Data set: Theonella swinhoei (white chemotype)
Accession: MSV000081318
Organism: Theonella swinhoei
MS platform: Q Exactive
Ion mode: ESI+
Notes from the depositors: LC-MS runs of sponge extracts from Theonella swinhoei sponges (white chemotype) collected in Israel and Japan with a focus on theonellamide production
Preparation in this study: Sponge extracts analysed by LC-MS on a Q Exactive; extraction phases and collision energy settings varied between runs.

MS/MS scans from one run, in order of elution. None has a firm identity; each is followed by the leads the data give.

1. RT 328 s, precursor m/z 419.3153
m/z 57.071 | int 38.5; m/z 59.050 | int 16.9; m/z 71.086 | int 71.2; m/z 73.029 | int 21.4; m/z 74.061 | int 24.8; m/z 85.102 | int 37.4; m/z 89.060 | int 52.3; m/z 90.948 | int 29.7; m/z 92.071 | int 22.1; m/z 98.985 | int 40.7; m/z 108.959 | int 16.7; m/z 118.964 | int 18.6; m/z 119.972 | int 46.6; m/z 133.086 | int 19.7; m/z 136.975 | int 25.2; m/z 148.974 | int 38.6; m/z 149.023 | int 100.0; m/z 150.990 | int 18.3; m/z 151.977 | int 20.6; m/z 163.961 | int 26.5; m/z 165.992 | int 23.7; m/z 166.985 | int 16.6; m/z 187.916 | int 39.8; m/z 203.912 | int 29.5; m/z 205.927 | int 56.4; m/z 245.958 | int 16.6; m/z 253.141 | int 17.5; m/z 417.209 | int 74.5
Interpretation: By mass alone: 133.086 C6H13O3+, 92.071 C3H10NO2+, 89.060 C4H9O2+, 85.102 C6H13+, 74.061 C3H8NO+, 73.029 C3H5O2+, 71.086 C5H11+.

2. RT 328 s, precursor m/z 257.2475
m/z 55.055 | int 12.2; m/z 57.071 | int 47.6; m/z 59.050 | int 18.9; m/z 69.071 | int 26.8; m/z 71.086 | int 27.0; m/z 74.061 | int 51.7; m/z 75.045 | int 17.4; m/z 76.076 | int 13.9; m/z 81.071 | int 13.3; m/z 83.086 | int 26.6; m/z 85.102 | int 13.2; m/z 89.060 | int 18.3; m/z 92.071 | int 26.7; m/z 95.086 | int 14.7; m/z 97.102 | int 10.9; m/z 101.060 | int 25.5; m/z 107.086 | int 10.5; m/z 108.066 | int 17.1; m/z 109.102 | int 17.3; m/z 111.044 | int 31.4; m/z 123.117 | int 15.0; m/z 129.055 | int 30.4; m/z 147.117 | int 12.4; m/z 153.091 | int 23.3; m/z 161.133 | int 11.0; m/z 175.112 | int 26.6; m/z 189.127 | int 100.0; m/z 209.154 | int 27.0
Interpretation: By mass alone: 101.060 C5H9O2+, 97.102 C7H13+, 89.060 C4H9O2+, 85.102 C6H13+, 83.086 C6H11+, 75.045 C3H7O2+, 71.086 C5H11+, 69.071 C5H9+, 59.050 C3H7O+.

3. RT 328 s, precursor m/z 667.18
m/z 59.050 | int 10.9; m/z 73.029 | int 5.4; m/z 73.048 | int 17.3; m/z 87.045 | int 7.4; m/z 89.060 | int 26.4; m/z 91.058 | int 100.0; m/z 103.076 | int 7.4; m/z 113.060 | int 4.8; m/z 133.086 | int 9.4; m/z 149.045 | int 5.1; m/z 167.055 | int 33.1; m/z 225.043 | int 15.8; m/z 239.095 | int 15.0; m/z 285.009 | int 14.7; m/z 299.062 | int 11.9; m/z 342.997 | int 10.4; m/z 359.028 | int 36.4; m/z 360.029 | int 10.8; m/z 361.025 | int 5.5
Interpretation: By mass alone: 133.086 C6H13O3+, 103.076 C5H11O2+, 89.060 C4H9O2+, 87.045 C4H7O2+, 73.029 C3H5O2+, 59.050 C3H7O+.

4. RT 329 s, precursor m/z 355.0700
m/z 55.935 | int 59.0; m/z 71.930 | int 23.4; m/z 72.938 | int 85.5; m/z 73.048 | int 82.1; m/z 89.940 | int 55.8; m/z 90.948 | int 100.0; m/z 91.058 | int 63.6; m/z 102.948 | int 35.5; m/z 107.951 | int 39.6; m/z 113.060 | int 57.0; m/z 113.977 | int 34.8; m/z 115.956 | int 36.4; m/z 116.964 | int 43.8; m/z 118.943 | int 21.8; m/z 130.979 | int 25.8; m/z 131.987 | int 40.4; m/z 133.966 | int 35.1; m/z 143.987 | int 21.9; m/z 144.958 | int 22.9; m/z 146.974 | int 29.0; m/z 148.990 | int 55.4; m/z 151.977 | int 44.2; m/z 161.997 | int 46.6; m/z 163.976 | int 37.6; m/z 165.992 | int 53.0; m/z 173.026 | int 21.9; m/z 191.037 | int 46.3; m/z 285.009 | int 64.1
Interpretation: Reads as inorganic or metal-containing ion.

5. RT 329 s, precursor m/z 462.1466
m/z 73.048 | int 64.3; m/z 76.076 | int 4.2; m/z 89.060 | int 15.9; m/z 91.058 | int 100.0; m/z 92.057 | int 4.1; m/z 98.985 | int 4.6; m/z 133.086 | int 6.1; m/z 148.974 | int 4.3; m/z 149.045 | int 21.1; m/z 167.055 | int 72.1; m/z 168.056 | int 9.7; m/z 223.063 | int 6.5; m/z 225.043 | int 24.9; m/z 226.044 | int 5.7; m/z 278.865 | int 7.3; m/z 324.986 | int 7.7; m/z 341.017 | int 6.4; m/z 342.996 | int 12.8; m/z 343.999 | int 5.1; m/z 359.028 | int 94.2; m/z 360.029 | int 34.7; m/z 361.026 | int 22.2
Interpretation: Reads as siloxane background ion.

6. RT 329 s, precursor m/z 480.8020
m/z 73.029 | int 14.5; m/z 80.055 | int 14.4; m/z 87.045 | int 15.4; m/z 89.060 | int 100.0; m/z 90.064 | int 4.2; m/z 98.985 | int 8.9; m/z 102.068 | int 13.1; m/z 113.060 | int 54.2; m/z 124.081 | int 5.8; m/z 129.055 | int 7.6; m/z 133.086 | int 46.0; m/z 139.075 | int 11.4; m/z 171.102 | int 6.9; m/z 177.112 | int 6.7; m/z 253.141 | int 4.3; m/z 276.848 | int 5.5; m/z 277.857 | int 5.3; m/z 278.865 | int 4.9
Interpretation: By mass alone: 133.086 C6H13O3+, 129.055 C6H9O3+, 113.060 C6H9O2+, 89.060 C4H9O2+, 87.045 C4H7O2+, 73.029 C3H5O2+.

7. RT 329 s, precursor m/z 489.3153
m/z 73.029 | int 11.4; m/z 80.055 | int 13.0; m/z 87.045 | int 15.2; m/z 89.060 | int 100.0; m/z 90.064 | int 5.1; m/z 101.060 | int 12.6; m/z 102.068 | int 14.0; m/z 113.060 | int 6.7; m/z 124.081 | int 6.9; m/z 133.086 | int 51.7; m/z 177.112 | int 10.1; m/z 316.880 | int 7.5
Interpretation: By mass alone: 113.060 C6H9O2+, 101.060 C5H9O2+, 89.060 C4H9O2+, 87.045 C4H7O2+, 73.029 C3H5O2+.

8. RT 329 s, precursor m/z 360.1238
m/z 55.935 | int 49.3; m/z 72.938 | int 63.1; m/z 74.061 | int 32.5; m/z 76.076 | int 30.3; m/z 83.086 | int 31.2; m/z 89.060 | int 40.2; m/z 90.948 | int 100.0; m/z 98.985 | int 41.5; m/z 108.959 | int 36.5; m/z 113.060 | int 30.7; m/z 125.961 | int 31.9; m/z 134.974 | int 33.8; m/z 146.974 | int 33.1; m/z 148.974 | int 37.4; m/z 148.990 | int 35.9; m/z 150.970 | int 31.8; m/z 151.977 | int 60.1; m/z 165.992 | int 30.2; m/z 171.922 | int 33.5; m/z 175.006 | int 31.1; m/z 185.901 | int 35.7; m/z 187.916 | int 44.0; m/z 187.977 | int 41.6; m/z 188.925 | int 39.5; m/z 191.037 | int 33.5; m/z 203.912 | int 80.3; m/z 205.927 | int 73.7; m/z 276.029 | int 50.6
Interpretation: By mass alone: 113.060 C6H9O2+, 89.060 C4H9O2+, 83.086 C6H11+, 76.076 C3H10NO+, 74.061 C3H8NO+.

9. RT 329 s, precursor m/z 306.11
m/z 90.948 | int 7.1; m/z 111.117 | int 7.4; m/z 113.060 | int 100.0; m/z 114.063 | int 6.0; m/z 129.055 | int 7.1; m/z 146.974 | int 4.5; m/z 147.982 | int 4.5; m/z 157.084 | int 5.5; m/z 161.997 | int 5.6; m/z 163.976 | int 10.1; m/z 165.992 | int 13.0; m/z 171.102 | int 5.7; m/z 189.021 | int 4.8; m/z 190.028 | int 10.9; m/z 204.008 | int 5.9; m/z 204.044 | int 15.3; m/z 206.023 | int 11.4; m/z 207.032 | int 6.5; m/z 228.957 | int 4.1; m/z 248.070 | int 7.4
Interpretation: By mass alone: 129.055 C6H9O3+, 113.060 C6H9O2+, 111.117 C8H15+.

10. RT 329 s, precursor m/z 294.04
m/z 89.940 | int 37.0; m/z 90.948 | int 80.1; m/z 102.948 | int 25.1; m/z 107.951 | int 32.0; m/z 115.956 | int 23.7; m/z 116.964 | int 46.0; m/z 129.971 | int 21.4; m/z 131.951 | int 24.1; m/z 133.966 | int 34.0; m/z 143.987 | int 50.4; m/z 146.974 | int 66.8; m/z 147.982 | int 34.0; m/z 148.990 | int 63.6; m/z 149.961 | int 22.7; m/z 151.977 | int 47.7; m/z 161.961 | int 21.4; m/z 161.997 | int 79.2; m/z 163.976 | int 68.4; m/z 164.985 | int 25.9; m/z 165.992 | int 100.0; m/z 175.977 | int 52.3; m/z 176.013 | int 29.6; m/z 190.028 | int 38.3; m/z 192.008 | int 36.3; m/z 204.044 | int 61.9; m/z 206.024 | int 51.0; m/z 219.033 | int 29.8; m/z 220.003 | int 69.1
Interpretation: Reads as inorganic or metal-containing ion.

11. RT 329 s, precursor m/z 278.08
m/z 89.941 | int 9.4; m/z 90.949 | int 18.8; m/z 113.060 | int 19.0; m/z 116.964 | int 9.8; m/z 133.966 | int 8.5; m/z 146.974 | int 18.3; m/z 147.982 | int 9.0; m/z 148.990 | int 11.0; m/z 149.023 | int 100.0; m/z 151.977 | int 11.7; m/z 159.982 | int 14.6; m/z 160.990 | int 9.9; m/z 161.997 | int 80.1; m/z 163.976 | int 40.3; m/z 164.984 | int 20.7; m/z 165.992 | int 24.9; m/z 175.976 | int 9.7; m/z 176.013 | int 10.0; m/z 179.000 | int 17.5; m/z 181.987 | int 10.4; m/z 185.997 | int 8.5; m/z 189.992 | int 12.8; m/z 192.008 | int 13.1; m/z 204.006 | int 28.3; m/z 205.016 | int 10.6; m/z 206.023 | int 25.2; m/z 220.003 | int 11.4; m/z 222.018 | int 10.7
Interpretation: Reads as metal adduct ion.

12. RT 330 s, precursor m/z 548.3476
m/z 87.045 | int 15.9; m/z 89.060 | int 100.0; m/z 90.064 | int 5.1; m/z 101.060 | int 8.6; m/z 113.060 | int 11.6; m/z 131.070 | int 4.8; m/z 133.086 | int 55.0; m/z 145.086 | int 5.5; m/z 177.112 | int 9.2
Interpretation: By mass alone: 113.060 C6H9O2+, 101.060 C5H9O2+, 89.060 C4H9O2+, 87.045 C4H7O2+.

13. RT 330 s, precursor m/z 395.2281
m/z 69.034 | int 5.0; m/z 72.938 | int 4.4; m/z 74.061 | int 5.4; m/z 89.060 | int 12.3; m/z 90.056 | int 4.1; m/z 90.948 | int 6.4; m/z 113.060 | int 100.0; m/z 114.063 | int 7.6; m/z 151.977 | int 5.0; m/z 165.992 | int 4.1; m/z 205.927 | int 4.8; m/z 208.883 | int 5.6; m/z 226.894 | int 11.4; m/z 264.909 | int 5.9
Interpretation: By mass alone: 113.060 C6H9O2+, 89.060 C4H9O2+, 74.061 C3H8NO+, 69.034 C4H5O+.

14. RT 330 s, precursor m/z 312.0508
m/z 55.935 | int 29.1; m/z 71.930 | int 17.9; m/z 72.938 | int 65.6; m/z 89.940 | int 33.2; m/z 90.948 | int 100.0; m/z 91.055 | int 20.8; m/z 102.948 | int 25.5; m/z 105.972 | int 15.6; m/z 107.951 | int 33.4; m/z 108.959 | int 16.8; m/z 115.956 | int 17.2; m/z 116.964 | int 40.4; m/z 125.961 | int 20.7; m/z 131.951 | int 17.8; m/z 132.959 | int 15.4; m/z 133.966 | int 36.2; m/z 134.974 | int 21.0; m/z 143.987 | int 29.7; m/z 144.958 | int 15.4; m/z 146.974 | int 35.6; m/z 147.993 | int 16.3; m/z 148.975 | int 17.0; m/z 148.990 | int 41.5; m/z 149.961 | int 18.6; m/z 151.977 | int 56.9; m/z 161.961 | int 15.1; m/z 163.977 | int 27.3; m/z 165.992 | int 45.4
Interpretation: Reads as inorganic or metal-containing ion.

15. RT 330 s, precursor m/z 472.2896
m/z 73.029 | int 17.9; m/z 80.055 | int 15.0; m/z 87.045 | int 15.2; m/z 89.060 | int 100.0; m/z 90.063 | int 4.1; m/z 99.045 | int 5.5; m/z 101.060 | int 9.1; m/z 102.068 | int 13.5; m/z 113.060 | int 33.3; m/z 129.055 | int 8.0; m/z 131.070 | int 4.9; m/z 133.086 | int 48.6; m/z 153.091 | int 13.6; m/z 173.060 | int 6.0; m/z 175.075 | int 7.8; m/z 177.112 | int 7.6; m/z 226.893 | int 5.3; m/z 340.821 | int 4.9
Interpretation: By mass alone: 129.055 C6H9O3+, 113.060 C6H9O2+, 101.060 C5H9O2+, 99.045 C5H7O2+, 89.060 C4H9O2+, 87.045 C4H7O2+, 73.029 C3H5O2+.

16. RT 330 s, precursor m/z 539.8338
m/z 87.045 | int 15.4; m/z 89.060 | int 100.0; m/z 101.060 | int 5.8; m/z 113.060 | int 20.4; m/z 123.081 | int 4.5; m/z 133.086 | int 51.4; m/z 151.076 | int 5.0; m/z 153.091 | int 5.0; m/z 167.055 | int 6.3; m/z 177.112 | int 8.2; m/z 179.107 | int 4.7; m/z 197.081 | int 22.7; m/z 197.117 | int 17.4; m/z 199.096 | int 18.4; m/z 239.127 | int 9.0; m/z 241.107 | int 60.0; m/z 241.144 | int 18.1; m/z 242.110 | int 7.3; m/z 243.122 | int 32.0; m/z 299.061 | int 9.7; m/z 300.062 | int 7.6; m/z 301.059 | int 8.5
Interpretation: By mass alone: 113.060 C6H9O2+, 101.060 C5H9O2+, 89.060 C4H9O2+, 87.045 C4H7O2+.

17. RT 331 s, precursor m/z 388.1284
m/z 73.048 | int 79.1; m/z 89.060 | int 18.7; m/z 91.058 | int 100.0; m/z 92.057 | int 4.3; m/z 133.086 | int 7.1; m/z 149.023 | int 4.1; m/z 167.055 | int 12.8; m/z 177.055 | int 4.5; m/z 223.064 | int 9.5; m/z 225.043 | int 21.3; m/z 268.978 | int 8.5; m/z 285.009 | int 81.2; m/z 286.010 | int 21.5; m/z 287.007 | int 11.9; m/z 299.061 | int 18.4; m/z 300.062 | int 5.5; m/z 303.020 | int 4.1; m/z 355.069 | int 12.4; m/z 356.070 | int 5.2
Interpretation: Reads as siloxane background ion.

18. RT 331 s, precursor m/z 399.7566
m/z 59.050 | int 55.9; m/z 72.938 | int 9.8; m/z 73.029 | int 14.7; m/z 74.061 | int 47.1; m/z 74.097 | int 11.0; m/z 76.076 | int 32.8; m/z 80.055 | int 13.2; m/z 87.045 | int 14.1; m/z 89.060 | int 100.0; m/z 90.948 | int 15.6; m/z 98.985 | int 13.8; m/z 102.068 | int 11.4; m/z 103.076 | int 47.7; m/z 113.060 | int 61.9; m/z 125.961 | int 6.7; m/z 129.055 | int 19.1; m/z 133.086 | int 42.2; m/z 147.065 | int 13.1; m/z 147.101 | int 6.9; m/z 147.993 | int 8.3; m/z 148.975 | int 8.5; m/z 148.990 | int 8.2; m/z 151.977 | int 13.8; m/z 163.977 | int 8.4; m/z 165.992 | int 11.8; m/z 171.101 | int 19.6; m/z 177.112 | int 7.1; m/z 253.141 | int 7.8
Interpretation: By mass alone: 129.055 C6H9O3+, 113.060 C6H9O2+, 103.076 C5H11O2+, 89.060 C4H9O2+, 87.045 C4H7O2+, 76.076 C3H10NO+, 74.097 C4H12N+, 74.061 C3H8NO+, 73.029 C3H5O2+, 59.050 C3H7O+.

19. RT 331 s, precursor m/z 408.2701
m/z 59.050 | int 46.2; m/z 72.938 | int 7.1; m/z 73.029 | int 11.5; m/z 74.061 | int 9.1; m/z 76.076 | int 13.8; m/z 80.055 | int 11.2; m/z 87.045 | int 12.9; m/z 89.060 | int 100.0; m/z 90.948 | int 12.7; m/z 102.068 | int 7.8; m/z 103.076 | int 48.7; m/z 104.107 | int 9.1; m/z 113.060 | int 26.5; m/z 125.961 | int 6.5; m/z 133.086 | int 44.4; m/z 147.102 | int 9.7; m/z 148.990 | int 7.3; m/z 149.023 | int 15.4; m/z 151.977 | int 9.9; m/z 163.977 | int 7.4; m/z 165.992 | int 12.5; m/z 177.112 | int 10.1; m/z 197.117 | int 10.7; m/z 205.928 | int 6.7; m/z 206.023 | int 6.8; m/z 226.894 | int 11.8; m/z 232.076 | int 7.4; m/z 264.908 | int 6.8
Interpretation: By mass alone: 113.060 C6H9O2+, 104.107 C5H14NO+, 103.076 C5H11O2+, 89.060 C4H9O2+, 87.045 C4H7O2+, 76.076 C3H10NO+, 74.061 C3H8NO+, 73.029 C3H5O2+, 59.050 C3H7O+.
